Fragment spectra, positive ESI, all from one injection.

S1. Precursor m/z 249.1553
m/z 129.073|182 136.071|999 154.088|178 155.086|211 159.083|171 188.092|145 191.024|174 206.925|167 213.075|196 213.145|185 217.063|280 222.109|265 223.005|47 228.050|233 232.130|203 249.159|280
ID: Ion formula probably C12H22N2NaO2+. This ion alone may not settle the call. Some main peaks are unassigned, so the spectrum may be mixed. Eluted at 93 s.

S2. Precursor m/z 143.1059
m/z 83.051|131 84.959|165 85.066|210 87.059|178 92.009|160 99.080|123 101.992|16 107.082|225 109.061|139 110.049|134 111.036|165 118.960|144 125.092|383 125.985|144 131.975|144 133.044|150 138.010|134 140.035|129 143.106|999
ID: Composition C8H15O2+; not identified further. Eluted at 90 s.

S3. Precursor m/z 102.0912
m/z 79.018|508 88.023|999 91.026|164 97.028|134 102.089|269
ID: Ion formula probably C5H12NO+. Some main peaks are unassigned, so the spectrum may be mixed. Eluted at 84 s.

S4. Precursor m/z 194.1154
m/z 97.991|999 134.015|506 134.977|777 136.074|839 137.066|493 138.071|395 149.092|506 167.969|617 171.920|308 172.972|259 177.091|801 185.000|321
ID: Ion formula probably C11H16NO2+. This scan alone may not settle the call. Some main peaks are unassigned, so the spectrum may be mixed. Eluted at 103 s.

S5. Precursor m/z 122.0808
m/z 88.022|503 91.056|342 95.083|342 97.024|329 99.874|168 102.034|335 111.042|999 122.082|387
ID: Ion formula probably C4H12NO3+. This scan alone may not settle the call. Some main peaks are unassigned, so the spectrum may be mixed. Eluted at 98 s.

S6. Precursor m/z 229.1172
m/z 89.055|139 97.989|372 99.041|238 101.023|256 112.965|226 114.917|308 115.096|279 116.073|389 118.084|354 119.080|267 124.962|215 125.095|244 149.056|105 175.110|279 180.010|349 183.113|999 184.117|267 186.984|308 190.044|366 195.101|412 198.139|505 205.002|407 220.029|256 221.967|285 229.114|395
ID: Ion formula probably C10H17N2O4+. This scan alone may not settle the call. Some main peaks are unassigned, so the spectrum may be mixed. Eluted at 90 s.

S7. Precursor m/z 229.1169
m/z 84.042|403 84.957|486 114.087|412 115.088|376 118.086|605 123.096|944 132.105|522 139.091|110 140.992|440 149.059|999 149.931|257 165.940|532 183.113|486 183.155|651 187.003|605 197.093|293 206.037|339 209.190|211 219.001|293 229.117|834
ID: Ion formula probably C10H17N2O4+. This scan alone may not settle the call. Eluted at 87 s.

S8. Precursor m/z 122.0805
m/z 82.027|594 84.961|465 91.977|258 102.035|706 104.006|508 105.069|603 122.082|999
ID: Ion formula probably C4H12NO3+. Some main peaks are unassigned, so the spectrum may be mixed. Eluted at 117 s.

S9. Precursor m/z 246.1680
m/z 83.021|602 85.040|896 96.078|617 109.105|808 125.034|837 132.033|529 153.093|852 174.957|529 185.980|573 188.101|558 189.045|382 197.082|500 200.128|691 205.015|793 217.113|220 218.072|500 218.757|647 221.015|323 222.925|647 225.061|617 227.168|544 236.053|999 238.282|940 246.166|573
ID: Ion formula probably C12H24NO4+. This scan alone may not settle the call. Some main peaks are unassigned, so the spectrum may be mixed. Eluted at 114 s.

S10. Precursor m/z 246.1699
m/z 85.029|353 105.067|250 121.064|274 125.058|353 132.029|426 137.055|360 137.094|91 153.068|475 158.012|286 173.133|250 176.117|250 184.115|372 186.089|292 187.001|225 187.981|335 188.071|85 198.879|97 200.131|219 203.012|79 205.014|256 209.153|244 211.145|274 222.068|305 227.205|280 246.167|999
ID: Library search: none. No formula scored well. Small ions: 85.029 C4H5O2+. Eluted at 119 s.

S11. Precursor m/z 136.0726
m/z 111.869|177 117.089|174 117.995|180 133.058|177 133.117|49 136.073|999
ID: Ion formula probably C6H11NNaO+. This scan alone may not settle the call. Eluted at 86 s.

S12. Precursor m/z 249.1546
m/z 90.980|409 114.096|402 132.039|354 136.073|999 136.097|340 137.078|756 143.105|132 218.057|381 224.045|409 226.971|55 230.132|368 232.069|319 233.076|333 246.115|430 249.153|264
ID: Ion formula probably C12H22N2NaO2+. This ion alone may not settle the call. Some main peaks are unassigned, so the spectrum may be mixed. Eluted at 90 s.

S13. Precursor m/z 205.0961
m/z 118.066|77 130.063|59 132.076|64 133.079|43 141.090|70 143.072|54 144.080|70(C10H10N+ loss of CH3NO2) 146.060|441(C9H8NO+ loss of C2H5NO) 146.962|37 147.069|88 152.059|65 159.023|69 159.091|124(C10H11N2+ tryptophan immonium) 164.004|74 164.045|130 170.062|57 170.086|54 178.117|66 181.012|57 183.799|79 187.093|33 188.071|999(C11H10NO2+ loss of NH3) 188.112|125 188.868|43 189.073|186 190.080|45 205.098|431(C11H13N2O2+ (precursor))
ID: [M+H]+ of C11H12N2O2, probably Tryptophan, NC(Cc1c[nH]c2ccccc12)C(=O)O. Likely class: Indoles and derivatives. This scan alone may not settle the call. Eluted at 83 s.
Candidates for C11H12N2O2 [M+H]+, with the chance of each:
- Tryptophan, NC(Cc1c[nH]c2ccccc12)C(=O)O, p=0.87
- other, p=0.13

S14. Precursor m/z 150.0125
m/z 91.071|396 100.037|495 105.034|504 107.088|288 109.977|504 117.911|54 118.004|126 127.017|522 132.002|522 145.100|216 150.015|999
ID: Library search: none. No formula scored well. Neutral losses: H2O to 132.002. Eluted at 83 s.

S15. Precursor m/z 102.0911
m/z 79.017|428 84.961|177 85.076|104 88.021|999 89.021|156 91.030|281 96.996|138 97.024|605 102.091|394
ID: Ion formula probably C5H12NO+. This scan alone may not settle the call. Some main peaks are unassigned, so the spectrum may be mixed. Eluted at 81 s.

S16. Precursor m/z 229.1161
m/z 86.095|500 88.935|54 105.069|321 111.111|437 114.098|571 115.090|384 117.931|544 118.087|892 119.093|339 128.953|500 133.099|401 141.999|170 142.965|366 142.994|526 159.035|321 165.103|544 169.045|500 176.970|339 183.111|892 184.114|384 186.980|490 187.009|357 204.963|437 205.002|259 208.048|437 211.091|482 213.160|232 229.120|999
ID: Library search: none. No formula scored well. Neutral losses: CH2O2 to 183.111. Small ions: 118.087 C5H12NO2+, 86.095 C5H12N+. Possible markers: 86.095 (leucine or isoleucine immonium). Eluted at 100 s.

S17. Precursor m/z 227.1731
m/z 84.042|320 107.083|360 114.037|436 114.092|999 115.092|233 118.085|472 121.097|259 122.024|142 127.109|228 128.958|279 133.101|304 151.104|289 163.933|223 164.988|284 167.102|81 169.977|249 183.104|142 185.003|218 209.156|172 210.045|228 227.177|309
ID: Ion formula probably C12H23N2O2+. This scan alone may not settle the call. Some main peaks are unassigned, so the spectrum may be mixed. Eluted at 91 s.

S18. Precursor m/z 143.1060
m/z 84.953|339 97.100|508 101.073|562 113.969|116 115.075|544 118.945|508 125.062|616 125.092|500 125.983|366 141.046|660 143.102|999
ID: Composition C8H15O2+; not identified further. Eluted at 106 s.

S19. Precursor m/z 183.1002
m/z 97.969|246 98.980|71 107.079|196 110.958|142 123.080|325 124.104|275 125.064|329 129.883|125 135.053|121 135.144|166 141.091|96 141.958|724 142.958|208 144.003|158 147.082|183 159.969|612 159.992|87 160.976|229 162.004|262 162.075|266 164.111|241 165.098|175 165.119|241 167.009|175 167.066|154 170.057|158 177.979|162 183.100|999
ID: Ion formula probably C10H15O3+. This scan alone may not settle the call. Some main peaks are unassigned, so the spectrum may be mixed. Eluted at 121 s.

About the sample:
Organism or sample type: Homo sapiens
Instrument: maXis
Material: skin swab, ring finger
Extract: ethanol-water (1:1)
Clinical group: healthy
Method: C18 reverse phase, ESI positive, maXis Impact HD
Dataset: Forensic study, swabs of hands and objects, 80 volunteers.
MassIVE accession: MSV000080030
